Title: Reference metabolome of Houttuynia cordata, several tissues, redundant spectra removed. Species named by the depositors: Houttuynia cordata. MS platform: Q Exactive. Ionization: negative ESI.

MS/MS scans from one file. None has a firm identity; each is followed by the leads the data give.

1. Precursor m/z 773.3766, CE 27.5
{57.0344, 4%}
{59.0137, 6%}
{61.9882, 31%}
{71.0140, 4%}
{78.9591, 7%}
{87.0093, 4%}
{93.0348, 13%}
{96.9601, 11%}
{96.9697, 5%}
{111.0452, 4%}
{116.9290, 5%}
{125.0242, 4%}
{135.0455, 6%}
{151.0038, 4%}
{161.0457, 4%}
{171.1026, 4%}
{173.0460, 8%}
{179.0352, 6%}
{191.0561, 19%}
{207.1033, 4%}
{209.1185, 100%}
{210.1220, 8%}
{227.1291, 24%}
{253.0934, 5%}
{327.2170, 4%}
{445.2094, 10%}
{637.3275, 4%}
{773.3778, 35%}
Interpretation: Low-mass fragments fit 173.0460 C7H9O5-, 93.0348 C6H5O-, 59.0137 C2H3O2-. No formula scored well. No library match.

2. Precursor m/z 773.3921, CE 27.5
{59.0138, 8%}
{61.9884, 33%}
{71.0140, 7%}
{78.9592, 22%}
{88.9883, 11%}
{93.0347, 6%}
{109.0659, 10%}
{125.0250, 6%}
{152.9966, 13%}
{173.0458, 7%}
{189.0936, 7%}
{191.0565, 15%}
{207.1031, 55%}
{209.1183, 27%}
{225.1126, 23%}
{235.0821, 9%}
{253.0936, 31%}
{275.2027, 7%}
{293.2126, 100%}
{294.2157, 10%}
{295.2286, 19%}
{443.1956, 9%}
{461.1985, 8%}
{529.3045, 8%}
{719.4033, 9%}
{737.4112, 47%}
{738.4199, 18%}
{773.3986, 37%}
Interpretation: Low-mass fragments fit 173.0458 C7H9O5-, 125.0250 C6H5O3-, 109.0659 C7H9O-, 93.0347 C6H5O-, 71.0140 C3H3O2-, 59.0138 C2H3O2-. No formula scored well. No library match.

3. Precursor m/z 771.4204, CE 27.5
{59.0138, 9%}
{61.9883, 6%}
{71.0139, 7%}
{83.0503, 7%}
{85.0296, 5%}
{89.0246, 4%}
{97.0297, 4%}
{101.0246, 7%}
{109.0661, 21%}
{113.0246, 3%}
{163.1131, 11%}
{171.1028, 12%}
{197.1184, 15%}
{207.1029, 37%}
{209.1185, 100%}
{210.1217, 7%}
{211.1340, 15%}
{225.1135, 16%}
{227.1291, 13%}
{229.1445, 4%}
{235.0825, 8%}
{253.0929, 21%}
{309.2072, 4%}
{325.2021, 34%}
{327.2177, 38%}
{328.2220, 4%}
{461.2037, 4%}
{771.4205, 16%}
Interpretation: Low-mass fragments fit 171.1028 C9H15O3-, 163.1131 C11H15O-, 109.0661 C7H9O-, 101.0246 C4H5O3-, 85.0296 C4H5O2-, 83.0503 C5H7O-, 71.0139 C3H3O2-, 59.0138 C2H3O2-. No formula scored well. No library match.

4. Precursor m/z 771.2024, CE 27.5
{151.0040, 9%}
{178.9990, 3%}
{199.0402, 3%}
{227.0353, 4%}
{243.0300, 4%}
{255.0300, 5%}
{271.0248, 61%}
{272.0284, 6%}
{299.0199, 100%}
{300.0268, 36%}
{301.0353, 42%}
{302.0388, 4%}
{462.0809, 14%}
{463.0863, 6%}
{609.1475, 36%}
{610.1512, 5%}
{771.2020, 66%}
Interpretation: Tentatively Quercetin 3-galactoside-7-neohesperidoside, CC1OC(OC2C(Oc3cc(O)c4c(=O)c(OC5OC(CO)C(O)C(O)C5O)c(-c5ccc(O)c(O)c5)oc4c3)OC(CO)C(O)C2O)C(O)C(O)C1O or a related isomer (C33H40O21, [M-H]-). Likely class: Flavonoids.
Candidates for C33H40O21 [M-H]-, with the chance of each: CC1OC(Oc2c(-c3ccc(O)c(O)c3)oc3cc(OC4OC(CO)C(O)C(O)C4O)cc(O)c3c2=O)C(OC2OC(CO)C(O)C(O)C2O)C(O)C1O (0.20) | CC1OC(OC2C(Oc3c(-c4ccc(O)c(O)c4)oc4cc(OC5OC(CO)C(O)C(O)C5O)cc(O)c4c3=O)OC(CO)C(O)C2O)C(O)C(O)C1O (0.15) | Quercetin 3-galactoside-7-neohesperidoside, CC1OC(OC2C(Oc3cc(O)c4c(=O)c(OC5OC(CO)C(O)C(O)C5O)c(-c5ccc(O)c(O)c5)oc4c3)OC(CO)C(O)C2O)C(O)C(O)C1O (0.13) | quercetin 3-rutinoside-7-galactoside, CC1OC(OCC2OC(Oc3c(-c4ccc(O)c(O)c4)oc4cc(OC5OC(CO)C(O)C(O)C5O)cc(O)c4c3=O)C(O)C(O)C2O)C(O)C(O)C1O (0.12) | other (0.40)
Fragment ions: 243.0300 C13H7O5- | 300.0268 C15H8O7-• | 301.0353 C15H9O7- | 462.0809 C21H18O12-• | 609.1475 C27H29O16- | 771.2020 C33H39O21- precursor

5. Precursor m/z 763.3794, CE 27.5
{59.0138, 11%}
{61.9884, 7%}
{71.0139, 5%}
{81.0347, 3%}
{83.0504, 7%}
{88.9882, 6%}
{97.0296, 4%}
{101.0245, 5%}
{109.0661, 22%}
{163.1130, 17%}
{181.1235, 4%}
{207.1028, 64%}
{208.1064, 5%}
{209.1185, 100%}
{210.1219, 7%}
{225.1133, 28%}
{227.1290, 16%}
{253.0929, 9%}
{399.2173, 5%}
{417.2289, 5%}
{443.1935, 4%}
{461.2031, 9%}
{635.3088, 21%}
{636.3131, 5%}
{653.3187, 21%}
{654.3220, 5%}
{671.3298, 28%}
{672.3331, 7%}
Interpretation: Low-mass fragments fit 163.1130 C11H15O-, 109.0661 C7H9O-, 83.0504 C5H7O-, 59.0138 C2H3O2-. No formula scored well. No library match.

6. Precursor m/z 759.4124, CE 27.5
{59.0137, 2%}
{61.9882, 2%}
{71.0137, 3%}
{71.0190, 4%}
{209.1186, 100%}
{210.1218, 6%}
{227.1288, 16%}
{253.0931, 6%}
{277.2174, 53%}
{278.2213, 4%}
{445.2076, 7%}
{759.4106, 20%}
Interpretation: Formula candidates: C33H63N2O17- (75% of fragment height). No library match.

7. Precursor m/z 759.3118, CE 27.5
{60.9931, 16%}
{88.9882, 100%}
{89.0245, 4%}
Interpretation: Formula candidates: C41H47N2O12- (84% of fragment height). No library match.

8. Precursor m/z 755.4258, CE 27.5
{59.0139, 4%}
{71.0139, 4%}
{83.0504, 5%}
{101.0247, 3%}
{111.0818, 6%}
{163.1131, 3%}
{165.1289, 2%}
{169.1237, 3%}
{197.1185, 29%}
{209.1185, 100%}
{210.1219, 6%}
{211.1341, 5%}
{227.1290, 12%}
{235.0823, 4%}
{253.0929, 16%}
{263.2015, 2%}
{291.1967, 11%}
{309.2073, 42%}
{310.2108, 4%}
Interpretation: Low-mass fragments fit 111.0818 C7H11O-. Formula candidates: C45H59N2O8- (98% of fragment height). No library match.

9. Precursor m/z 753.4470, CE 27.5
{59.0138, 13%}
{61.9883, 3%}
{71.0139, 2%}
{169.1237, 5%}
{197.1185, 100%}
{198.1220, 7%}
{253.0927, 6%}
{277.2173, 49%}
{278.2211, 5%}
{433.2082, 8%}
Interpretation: Low-mass fragments fit 169.1237 C10H17O2-, 59.0138 C2H3O2-. No formula scored well. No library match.

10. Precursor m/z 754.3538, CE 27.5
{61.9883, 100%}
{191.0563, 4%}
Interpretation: Formula candidates: C39H52N3O12- (100% of fragment height). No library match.

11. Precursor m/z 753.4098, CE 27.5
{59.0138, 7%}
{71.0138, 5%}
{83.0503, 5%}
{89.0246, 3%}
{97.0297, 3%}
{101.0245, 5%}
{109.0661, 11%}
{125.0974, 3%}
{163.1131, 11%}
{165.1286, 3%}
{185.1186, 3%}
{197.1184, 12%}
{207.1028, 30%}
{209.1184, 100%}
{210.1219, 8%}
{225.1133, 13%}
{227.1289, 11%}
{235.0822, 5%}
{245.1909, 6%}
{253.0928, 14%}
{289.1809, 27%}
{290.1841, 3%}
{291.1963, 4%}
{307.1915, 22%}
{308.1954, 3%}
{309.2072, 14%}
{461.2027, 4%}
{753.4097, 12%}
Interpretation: Low-mass fragments fit 163.1131 C11H15O-, 109.0661 C7H9O-, 83.0503 C5H7O-, 59.0138 C2H3O2-. Formula candidates: C36H65O14S- (96% of fragment height); C45H57N2O8- (97% of fragment height); C33H61N4O15- (100% of fragment height). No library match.

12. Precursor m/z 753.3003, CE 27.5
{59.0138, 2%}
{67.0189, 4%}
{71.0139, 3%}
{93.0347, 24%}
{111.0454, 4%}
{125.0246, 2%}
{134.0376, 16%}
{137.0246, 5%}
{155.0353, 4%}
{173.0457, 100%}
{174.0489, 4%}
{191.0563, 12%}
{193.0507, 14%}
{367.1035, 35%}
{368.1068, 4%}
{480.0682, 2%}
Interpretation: Ion formula probably C36H49O17-.
Fragment ions: 93.0347 C6H5O- | 111.0454 C6H7O2- | 134.0376 C8H6O2-• | 137.0246 C7H5O3- | 173.0457 C7H9O5- | 191.0563 C7H11O6- | 193.0507 C10H9O4- | 367.1035 C17H19O9-

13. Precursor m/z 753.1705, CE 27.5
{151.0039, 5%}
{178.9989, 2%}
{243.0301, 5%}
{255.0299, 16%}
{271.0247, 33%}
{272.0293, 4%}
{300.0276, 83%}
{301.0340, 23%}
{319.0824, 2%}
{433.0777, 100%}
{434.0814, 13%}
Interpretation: Formula candidates: C23H38N4O22P- (100% of fragment height). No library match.

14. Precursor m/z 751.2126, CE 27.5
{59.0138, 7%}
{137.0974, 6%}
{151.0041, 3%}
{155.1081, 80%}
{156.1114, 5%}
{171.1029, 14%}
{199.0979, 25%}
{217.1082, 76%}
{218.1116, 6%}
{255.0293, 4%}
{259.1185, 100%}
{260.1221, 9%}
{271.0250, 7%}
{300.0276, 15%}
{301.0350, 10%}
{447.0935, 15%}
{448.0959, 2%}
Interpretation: Low-mass fragments fit 171.1029 C9H15O3-, 155.1081 C9H15O2-, 137.0974 C9H13O-, 59.0138 C2H3O2-. No formula scored well. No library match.

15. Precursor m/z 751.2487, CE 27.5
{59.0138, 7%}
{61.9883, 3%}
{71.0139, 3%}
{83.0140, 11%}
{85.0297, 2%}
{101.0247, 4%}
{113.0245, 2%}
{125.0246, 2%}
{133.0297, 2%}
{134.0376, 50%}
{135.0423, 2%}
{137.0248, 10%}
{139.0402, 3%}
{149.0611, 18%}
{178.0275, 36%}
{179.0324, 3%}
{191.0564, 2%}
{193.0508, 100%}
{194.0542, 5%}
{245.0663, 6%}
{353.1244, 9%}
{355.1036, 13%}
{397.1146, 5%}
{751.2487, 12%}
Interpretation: Low-mass fragments fit 83.0140 C4H3O2-, 59.0138 C2H3O2-. No formula scored well. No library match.

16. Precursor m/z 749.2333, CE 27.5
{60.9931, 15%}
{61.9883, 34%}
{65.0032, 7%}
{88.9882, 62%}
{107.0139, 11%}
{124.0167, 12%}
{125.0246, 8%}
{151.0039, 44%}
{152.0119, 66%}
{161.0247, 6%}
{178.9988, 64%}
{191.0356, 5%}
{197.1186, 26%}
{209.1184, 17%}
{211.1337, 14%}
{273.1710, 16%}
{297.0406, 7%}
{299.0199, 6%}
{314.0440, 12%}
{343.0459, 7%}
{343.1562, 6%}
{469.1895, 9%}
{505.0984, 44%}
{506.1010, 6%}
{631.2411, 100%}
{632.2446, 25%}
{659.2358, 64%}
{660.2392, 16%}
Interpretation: Low-mass fragments fit 125.0246 C6H5O3-. Formula candidates: C41H37N2O12- (94% of fragment height). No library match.

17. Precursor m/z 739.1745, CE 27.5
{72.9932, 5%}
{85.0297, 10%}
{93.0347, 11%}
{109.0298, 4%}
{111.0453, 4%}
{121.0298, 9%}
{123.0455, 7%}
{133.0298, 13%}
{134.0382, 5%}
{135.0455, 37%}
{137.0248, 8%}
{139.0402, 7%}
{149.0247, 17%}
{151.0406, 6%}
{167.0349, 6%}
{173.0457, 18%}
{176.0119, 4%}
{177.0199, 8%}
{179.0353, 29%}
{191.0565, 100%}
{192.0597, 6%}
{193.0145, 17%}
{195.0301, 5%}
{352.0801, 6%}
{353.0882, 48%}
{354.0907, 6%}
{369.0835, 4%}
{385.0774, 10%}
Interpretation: Low-mass fragments fit 139.0402 C7H7O3-, 123.0455 C7H7O2-, 93.0347 C6H5O-, 85.0297 C4H5O2-, 72.9932 C2HO3-. Formula candidates: C32H35O20- (97% of fragment height). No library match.

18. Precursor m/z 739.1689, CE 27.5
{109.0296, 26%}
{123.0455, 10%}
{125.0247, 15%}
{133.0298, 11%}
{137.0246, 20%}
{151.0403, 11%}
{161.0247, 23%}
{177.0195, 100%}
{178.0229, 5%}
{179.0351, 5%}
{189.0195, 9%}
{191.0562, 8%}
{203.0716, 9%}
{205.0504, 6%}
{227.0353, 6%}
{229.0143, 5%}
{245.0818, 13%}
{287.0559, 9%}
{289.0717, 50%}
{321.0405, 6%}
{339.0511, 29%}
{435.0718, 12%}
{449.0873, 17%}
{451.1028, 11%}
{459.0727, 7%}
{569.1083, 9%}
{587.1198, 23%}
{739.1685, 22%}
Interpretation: [M-H]- of C39H32O15, probably cinchonain IIa, O=C1CC(c2ccc(O)c(O)c2)c2c(cc(O)c3c2OC(c2ccc(O)c(O)c2)C(O)C3c2c(O)cc(O)c3c2OC(c2ccc(O)c(O)c2)C(O)C3)O1. Likely class: Flavonoids.
Candidates for C39H32O15 [M-H]-, with the chance of each: cinchonain IIa, O=C1CC(c2ccc(O)c(O)c2)c2c(cc(O)c3c2OC(c2ccc(O)c(O)c2)C(O)C3c2c(O)cc(O)c3c2OC(c2ccc(O)c(O)c2)C(O)C3)O1 (0.72) | other (0.28)
Fragment ions: 109.0296 C6H5O2- | 123.0455 C7H7O2- | 125.0247 C6H5O3- | 133.0298 C8H5O2- | 137.0246 C7H5O3- | 151.0403 C8H7O3- | 161.0247 C9H5O3- | 177.0195 C9H5O4- | 179.0351 C9H7O4- | 191.0562 C7H11O6- | 203.0716 C12H11O3- | 205.0504 C11H9O4- | 227.0353 C13H7O4- | 245.0818 C14H13O4- | 287.0559 C15H11O6- | 289.0717 C15H13O6- | 339.0511 C18H11O7- | 435.0718 C23H15O9- | 449.0873 C24H17O9- | 451.1028 C24H19O9- | 459.0727 C25H15O9- | 569.1083 C31H21O11- | 587.1198 C31H23O12- | 739.1685 C39H31O15- precursor

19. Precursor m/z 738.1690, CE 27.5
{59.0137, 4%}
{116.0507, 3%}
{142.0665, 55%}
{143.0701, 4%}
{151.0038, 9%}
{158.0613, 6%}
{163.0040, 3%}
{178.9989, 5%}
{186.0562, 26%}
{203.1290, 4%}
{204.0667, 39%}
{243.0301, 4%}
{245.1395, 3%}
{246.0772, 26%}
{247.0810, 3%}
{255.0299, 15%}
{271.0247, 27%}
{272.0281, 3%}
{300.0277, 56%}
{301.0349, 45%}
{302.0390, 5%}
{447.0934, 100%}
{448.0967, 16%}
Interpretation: Low-mass fragments fit 142.0665 C10H8N-. Formula candidates: C35H32NO17- (95% of fragment height). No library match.
